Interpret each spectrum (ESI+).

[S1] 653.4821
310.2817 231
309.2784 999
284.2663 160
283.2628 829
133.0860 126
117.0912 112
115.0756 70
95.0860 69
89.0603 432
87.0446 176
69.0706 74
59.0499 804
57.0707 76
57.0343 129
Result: Low-mass fragments fit 117.0912 C6H13O2+, 115.0756 C6H11O2+, 95.0860 C7H11+, 89.0603 C4H9O2+, 87.0446 C4H7O2+, 69.0706 C5H9+, 59.0499 C3H7O+, 57.0707 C4H9+, 57.0343 C3H5O+. Formula: undetermined. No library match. tR 39.1 min.

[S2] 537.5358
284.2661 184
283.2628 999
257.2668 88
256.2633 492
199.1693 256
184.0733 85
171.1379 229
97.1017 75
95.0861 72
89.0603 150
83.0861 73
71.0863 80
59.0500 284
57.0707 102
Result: Low-mass fragments fit 97.1017 C7H13+, 95.0861 C7H11+, 89.0603 C4H9O2+, 83.0861 C6H11+, 71.0863 C5H11+, 59.0500 C3H7O+, 57.0707 C4H9+. Formula: undetermined. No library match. tR 39.2 min.

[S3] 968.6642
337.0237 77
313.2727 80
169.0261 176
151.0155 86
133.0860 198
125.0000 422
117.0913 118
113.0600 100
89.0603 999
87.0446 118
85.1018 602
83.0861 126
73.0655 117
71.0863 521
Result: Low-mass fragments fit 117.0913 C6H13O2+, 113.0600 C6H9O2+, 89.0603 C4H9O2+, 87.0446 C4H7O2+, 85.1018 C6H13+, 83.0861 C6H11+, 73.0655 C4H9O+, 71.0863 C5H11+. Formula: undetermined. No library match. tR 39.2 min.

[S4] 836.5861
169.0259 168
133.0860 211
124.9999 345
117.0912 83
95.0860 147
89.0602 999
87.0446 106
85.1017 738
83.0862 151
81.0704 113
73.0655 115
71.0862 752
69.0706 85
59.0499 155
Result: Low-mass fragments fit 95.0860 C7H11+, 89.0602 C4H9O2+, 87.0446 C4H7O2+, 85.1017 C6H13+, 83.0862 C6H11+, 81.0704 C6H9+, 73.0655 C4H9O+, 71.0862 C5H11+, 69.0706 C5H9+, 59.0499 C3H7O+. Formula: undetermined. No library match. tR 39.3 min.

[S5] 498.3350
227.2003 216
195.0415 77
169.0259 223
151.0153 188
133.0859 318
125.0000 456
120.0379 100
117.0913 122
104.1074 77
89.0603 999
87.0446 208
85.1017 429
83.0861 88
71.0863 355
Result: Low-mass fragments fit 117.0913 C6H13O2+, 104.1074 C5H14NO+, 89.0603 C4H9O2+, 87.0446 C4H7O2+, 85.1017 C6H13+, 83.0861 C6H11+, 71.0863 C5H11+. Formula: undetermined. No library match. tR 38.9 min.

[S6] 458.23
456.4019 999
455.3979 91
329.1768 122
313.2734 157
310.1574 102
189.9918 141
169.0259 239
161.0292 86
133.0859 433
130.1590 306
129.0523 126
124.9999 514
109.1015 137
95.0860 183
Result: Low-mass fragments fit 130.1590 C8H20N+, 109.1015 C8H13+, 95.0860 C7H11+. Formula: undetermined. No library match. tR 39.4 min.

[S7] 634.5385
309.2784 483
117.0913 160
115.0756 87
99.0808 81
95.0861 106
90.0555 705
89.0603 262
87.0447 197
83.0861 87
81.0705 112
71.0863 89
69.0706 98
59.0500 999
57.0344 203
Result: Low-mass fragments fit 117.0913 C6H13O2+, 115.0756 C6H11O2+, 99.0808 C6H11O+, 95.0861 C7H11+, 90.0555 C3H8NO2+, 89.0603 C4H9O2+, 87.0447 C4H7O2+, 83.0861 C6H11+, 81.0705 C6H9+, 71.0863 C5H11+, 69.0706 C5H9+, 59.0500 C3H7O+, 57.0344 C3H5O+. Formula: undetermined. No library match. tR 39.2 min.

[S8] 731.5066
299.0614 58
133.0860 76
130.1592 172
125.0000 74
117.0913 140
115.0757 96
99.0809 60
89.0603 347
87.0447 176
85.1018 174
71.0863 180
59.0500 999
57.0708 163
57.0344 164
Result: Low-mass fragments fit 130.1592 C8H20N+, 117.0913 C6H13O2+, 115.0757 C6H11O2+, 99.0809 C6H11O+, 89.0603 C4H9O2+, 87.0447 C4H7O2+, 85.1018 C6H13+, 71.0863 C5H11+, 59.0500 C3H7O+, 57.0708 C4H9+, 57.0344 C3H5O+. Formula: undetermined. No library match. tR 39.1 min.

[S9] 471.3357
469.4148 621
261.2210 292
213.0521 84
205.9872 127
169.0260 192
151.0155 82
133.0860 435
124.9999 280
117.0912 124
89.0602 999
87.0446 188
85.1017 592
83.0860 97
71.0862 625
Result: Low-mass fragments fit 89.0602 C4H9O2+, 87.0446 C4H7O2+, 85.1017 C6H13+, 83.0860 C6H11+, 71.0862 C5H11+. Formula: undetermined. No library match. tR 39.3 min.

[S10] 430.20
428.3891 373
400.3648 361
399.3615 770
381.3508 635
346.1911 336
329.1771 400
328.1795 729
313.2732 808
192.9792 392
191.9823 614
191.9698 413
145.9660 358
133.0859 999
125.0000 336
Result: Formula: undetermined. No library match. tR 39.1 min.

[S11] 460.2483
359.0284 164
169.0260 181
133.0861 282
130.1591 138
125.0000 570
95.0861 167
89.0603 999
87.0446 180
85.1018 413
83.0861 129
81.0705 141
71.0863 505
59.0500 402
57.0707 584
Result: Low-mass fragments fit 130.1591 C8H20N+, 95.0861 C7H11+, 89.0603 C4H9O2+, 87.0446 C4H7O2+, 85.1018 C6H13+, 83.0861 C6H11+, 81.0705 C6H9+, 71.0863 C5H11+, 59.0500 C3H7O+, 57.0707 C4H9+. Formula: undetermined. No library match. tR 39.4 min.

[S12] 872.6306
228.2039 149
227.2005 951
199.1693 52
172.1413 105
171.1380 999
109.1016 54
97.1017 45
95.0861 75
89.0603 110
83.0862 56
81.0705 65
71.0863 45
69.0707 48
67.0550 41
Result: Low-mass fragments fit 109.1016 C8H13+, 95.0861 C7H11+, 89.0603 C4H9O2+, 83.0862 C6H11+, 81.0705 C6H9+. Formula: undetermined. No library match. tR 39.2 min.

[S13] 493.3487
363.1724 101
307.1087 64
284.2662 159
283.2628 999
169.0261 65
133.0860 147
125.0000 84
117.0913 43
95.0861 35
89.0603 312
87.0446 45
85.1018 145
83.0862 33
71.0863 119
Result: Low-mass fragments fit 89.0603 C4H9O2+, 85.1018 C6H13+, 71.0863 C5H11+. Formula: undetermined. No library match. tR 39.0 min.

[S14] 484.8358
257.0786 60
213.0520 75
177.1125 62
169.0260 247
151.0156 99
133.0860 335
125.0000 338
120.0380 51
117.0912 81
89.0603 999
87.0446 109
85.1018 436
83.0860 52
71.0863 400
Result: Low-mass fragments fit 89.0603 C4H9O2+, 87.0446 C4H7O2+, 85.1018 C6H13+, 83.0860 C6H11+, 71.0863 C5H11+. Formula: undetermined. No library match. tR 39.0 min.

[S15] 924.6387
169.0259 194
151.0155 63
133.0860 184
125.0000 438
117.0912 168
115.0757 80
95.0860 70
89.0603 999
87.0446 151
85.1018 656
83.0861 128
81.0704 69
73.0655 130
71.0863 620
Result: Low-mass fragments fit 117.0912 C6H13O2+, 115.0757 C6H11O2+, 95.0860 C7H11+, 89.0603 C4H9O2+, 87.0446 C4H7O2+, 85.1018 C6H13+, 83.0861 C6H11+, 81.0704 C6H9+, 73.0655 C4H9O+, 71.0863 C5H11+. Formula: undetermined. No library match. tR 39.3 min.

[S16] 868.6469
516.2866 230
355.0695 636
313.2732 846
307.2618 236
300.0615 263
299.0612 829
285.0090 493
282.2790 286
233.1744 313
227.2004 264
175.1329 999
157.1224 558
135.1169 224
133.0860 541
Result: Low-mass fragments fit 135.1169 C10H15+. Formula: undetermined. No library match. tR 39.3 min.

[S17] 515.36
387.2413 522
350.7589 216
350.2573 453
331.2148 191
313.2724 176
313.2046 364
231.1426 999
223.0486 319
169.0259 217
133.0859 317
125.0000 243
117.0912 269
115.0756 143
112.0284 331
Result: Low-mass fragments fit 115.0756 C6H11O2+. Formula: undetermined. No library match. tR 39.1 min.

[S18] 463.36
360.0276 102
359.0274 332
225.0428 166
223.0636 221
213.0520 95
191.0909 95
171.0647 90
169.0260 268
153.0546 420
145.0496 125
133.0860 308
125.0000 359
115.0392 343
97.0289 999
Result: Low-mass fragments fit 115.0392 C5H7O3+, 97.0289 C5H5O2+. Formula: undetermined. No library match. tR 39.2 min.

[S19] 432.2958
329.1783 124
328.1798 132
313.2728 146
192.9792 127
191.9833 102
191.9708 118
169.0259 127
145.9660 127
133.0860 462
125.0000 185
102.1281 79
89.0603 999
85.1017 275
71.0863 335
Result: Low-mass fragments fit 102.1281 C6H16N+, 89.0603 C4H9O2+, 85.1017 C6H13+, 71.0863 C5H11+. Formula: undetermined. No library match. tR 39.1 min.

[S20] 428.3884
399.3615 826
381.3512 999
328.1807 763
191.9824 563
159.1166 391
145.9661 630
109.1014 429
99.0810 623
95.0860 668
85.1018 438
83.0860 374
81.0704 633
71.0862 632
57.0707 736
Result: Low-mass fragments fit 109.1014 C8H13+, 99.0810 C6H11O+, 95.0860 C7H11+, 85.1018 C6H13+, 83.0860 C6H11+, 81.0704 C6H9+, 71.0862 C5H11+, 57.0707 C4H9+. Formula: undetermined. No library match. tR 39.2 min.

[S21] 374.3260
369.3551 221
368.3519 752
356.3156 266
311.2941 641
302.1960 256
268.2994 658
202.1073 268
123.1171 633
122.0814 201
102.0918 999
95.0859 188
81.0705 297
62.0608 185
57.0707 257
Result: Low-mass fragments fit 123.1171 C9H15+, 122.0814 C4H12NO3+, 102.0918 C5H12NO+, 95.0859 C7H11+, 81.0705 C6H9+, 62.0608 C2H8NO+, 57.0707 C4H9+. Formula: undetermined. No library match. tR 39.3 min.

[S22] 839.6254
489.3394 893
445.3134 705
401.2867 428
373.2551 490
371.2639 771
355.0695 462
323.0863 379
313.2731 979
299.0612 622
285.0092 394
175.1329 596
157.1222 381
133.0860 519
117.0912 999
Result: Low-mass fragments fit 117.0912 C6H13O2+. Formula: undetermined. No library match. tR 39.2 min.

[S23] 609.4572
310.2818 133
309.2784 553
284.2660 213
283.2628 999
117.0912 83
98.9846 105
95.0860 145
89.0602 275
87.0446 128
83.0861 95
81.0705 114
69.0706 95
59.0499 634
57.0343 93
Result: Low-mass fragments fit 95.0860 C7H11+, 89.0602 C4H9O2+, 87.0446 C4H7O2+, 83.0861 C6H11+, 81.0705 C6H9+, 69.0706 C5H9+, 59.0499 C3H7O+, 57.0343 C3H5O+. Formula: undetermined. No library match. tR 39.1 min.

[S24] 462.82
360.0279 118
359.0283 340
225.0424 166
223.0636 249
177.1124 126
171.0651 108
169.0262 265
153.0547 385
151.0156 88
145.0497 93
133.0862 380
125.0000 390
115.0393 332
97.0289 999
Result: Low-mass fragments fit 115.0393 C5H7O3+, 97.0289 C5H5O2+. Formula: undetermined. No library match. tR 39.2 min.

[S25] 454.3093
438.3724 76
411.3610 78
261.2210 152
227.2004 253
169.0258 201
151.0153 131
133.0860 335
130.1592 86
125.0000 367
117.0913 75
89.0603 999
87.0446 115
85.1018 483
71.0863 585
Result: Low-mass fragments fit 130.1592 C8H20N+, 117.0913 C6H13O2+, 89.0603 C4H9O2+, 87.0446 C4H7O2+, 85.1018 C6H13+, 71.0863 C5H11+. Formula: undetermined. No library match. tR 39.3 min.

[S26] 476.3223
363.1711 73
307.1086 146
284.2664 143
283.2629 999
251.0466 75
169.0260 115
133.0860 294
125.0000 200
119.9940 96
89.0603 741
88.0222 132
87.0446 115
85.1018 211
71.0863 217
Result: Low-mass fragments fit 89.0603 C4H9O2+, 87.0446 C4H7O2+, 85.1018 C6H13+, 71.0863 C5H11+. Formula: undetermined. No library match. tR 39.0 min.

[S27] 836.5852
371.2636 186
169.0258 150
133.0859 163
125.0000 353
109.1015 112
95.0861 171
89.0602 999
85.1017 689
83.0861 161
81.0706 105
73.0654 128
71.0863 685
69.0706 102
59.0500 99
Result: Low-mass fragments fit 109.1015 C8H13+, 95.0861 C7H11+, 89.0602 C4H9O2+, 85.1017 C6H13+, 83.0861 C6H11+, 81.0706 C6H9+, 73.0654 C4H9O+, 71.0863 C5H11+, 69.0706 C5H9+, 59.0500 C3H7O+. Formula: undetermined. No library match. tR 38.9 min.

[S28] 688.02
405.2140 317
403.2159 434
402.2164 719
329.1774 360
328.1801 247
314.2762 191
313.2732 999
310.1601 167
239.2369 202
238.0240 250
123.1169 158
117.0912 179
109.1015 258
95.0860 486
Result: Low-mass fragments fit 123.1169 C9H15+, 117.0912 C6H13O2+, 109.1015 C8H13+, 95.0860 C7H11+. Formula: undetermined. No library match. tR 39.0 min.

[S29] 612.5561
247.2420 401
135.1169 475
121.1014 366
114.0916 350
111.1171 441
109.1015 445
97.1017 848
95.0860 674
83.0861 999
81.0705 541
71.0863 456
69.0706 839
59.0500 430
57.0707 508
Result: Low-mass fragments fit 135.1169 C10H15+, 121.1014 C9H13+, 114.0916 C6H12NO+, 111.1171 C8H15+, 109.1015 C8H13+, 97.1017 C7H13+, 95.0860 C7H11+, 83.0861 C6H11+, 81.0705 C6H9+, 71.0863 C5H11+, 69.0706 C5H9+, 59.0500 C3H7O+, 57.0707 C4H9+. Formula: undetermined. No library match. tR 39.0 min.

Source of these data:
Organism: Theonella swinhoei
MS platform: Q Exactive
Preparation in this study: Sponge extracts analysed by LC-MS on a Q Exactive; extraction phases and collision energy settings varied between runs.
Study design: Extracts of Theonella swinhoei (white chemotype) sponges from Israel and Japan were analysed by LC-MS to study production of theonellamide peptides. Runs cover whole sponge, separated cell fractions and different extraction or acquisition settings.
Title: Theonella swinhoei (white chemotype)
